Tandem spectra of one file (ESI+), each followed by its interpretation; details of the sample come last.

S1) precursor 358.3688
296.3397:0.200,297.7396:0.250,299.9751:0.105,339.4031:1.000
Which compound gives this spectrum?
Ion formula probably C22H48NO2+. Much of the strong signal is not assigned to this ion. Eluted at 705 s.

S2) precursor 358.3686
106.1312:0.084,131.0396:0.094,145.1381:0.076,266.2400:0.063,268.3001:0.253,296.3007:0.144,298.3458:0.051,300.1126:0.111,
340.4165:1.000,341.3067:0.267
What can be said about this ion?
Composition C22H48NO2+; not identified further. Much of the strong signal is not assigned to this ion. Eluted at 695 s.

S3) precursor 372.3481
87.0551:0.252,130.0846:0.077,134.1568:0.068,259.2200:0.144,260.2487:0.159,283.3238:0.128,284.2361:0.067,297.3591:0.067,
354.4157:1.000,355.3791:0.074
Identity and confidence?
Ion formula probably C22H46NO3+. Much of the strong signal is not assigned to this ion. Eluted at 701 s.

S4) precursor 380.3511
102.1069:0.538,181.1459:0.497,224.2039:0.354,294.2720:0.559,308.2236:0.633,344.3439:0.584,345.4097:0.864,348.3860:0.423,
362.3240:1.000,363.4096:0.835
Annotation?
Ion formula probably C22H47NNaO2+. This ion alone may not settle the call. Much of the strong signal is not assigned to this ion. Eluted at 703 s.

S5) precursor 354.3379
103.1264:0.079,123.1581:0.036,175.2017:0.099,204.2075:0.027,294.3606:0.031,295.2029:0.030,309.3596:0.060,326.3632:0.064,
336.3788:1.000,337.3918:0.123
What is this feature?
Ion formula probably C22H44NO2+. This scan alone may not settle the call. Much of the strong signal is not assigned to this ion. Eluted at 704 s.

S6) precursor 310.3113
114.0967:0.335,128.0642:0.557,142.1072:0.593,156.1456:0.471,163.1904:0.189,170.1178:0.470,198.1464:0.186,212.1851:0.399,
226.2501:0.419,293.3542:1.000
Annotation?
Ion formula probably C20H40NO+. This scan alone may not settle the call. Much of the strong signal is not assigned to this ion. Eluted at 706 s.

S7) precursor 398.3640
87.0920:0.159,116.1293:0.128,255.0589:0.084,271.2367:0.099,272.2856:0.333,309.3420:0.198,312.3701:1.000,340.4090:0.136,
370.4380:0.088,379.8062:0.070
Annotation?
Ion formula probably C24H48NO3+. This scan alone may not settle the call. Much of the strong signal is not assigned to this ion. Eluted at 706 s.

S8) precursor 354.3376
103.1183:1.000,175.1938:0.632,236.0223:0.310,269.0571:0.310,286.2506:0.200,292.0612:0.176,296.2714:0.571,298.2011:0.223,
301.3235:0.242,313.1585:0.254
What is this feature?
Ion formula probably C22H44NO2+. Much of the strong signal is not assigned to this ion. Eluted at 693 s.

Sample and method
Source: Homo sapiens
Acquired on: LTQ Orbitrap Velos
Preparation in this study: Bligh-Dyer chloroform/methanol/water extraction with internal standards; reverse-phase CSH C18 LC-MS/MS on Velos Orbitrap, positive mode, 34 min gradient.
Time: 48 h
Material: cells
Strain: HEK293T
Treatment: viral protein M plasmid
Dataset: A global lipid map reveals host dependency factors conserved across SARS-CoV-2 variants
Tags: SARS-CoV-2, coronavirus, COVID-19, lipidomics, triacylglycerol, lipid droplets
